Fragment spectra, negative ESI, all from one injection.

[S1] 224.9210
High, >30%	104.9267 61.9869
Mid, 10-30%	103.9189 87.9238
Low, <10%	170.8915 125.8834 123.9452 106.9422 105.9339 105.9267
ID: Likely inorganic or metal-containing ion. The spectrum may be mixed. Retention 0.3 min. Energy setting: 60.

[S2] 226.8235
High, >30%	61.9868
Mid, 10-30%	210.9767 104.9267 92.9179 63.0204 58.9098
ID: Likely inorganic or metal-containing ion. Retention 0.5 min. Energy setting: 60.

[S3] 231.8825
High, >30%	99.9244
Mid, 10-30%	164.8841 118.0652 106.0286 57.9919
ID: Likely inorganic or metal-containing ion. A better scan would help confirm this. Retention 0.9 min. Energy setting: 60.

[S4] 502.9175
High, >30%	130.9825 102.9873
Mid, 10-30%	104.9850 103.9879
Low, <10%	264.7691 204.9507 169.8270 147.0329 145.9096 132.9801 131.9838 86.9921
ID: Likely inorganic or metal-containing ion. Retention 1.0 min. Energy setting: 60.

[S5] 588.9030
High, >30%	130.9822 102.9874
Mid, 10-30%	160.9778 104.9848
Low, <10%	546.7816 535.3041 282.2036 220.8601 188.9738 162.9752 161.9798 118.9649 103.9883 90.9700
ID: Likely inorganic or metal-containing ion. Retention 1.0 min. Energy setting: 60.

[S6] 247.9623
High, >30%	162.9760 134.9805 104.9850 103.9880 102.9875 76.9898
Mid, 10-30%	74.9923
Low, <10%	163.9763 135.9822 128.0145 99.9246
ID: Likely inorganic or metal-containing ion. Retention 1.1 min. Energy setting: 60.

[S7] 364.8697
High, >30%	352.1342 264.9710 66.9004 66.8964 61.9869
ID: Likely inorganic or metal-containing ion. Retention 1.2 min. Energy setting: 60.

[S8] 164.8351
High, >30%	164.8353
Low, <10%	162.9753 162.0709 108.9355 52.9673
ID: Likely inorganic or metal-containing ion. Retention 1.3 min. Energy setting: 60.

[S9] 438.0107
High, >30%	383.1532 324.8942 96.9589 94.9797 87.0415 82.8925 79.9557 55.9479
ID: Likely inorganic or metal-containing ion. Retention 1.3 min. Energy setting: 60.

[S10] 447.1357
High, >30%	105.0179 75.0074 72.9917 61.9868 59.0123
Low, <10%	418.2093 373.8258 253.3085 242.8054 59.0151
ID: Best ion formula, uncertain: C15H27O15-. This ion alone may not settle the call. Retention 1.5 min. Energy setting: 60.

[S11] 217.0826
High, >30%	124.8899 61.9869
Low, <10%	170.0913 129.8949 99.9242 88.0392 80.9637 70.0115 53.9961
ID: Likely inorganic or metal-containing ion. Retention 1.6 min. Energy setting: 60.

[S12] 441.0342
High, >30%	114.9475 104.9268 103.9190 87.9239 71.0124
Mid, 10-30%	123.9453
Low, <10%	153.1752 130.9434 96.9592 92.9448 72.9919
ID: Likely inorganic or metal-containing ion. Retention 1.6 min. Energy setting: 60.

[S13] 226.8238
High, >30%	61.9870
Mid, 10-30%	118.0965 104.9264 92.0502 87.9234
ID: Likely inorganic or metal-containing ion. Retention 2.0 min. Energy setting: 60.

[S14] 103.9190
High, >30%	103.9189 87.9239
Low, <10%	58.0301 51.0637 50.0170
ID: Likely inorganic or metal-containing ion. Retention 2.0 min. Energy setting: 60.

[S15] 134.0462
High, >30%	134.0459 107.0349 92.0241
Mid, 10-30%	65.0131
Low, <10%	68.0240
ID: Best ion formula, uncertain: C4H8NO4-. A better scan would help confirm this. Retention 2.1 min. Energy setting: 60.
Fragment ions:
107.0349 = C3H7O4- (HCN lost)
134.0459 = precursor

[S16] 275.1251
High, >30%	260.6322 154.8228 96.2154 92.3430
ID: Best ion formula, uncertain: C11H19N2O6-. A better scan would help confirm this. Much of the strong signal is not assigned to this ion. Retention 2.2 min. Energy setting: 60.

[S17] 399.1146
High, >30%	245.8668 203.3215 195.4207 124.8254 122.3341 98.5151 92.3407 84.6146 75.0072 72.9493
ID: Best ion formula, uncertain: C14H23O13-. Much of the strong signal is not assigned to this ion. Retention 2.3 min. Energy setting: 60.

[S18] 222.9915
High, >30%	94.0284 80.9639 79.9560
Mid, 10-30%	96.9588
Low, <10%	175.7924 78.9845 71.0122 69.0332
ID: Likely inorganic or metal-containing ion. Retention 2.5 min. Energy setting: 60.

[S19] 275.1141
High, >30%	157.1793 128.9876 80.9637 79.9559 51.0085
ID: Best ion formula, uncertain: C12H19O7-. Much of the strong signal is not assigned to this ion. Retention 2.8 min. Energy setting: 60.

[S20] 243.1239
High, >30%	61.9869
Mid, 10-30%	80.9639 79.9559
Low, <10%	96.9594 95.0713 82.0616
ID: Likely inorganic or metal-containing ion. Retention 2.9 min. Energy setting: 60.

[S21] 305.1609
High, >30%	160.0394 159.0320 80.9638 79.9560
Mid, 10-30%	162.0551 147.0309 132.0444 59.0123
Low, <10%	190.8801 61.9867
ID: The ion is C14H25O7-. This ion alone may not settle the call. Much of the strong signal is not assigned to this ion. The spectrum may be mixed. Retention 2.9 min. Energy setting: 60.

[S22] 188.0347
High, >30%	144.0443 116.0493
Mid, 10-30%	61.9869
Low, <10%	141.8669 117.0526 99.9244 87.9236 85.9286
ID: Best ion formula, uncertain: C10H6NO3-. This ion alone may not settle the call. Retention 3.0 min. Energy setting: 60.

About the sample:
Species: Rattus norvegicus
MS platform: Thermo Q Exactive Orbitrap
Sample: health: healthy control; treatment: normal saline (control); material: feces; chromatography: Reversed phase; ACQUITY UPLC HSS T3 (100 x 2.1mm, 1.8um); sample source: normal saline; concentration: 0.90%
Project: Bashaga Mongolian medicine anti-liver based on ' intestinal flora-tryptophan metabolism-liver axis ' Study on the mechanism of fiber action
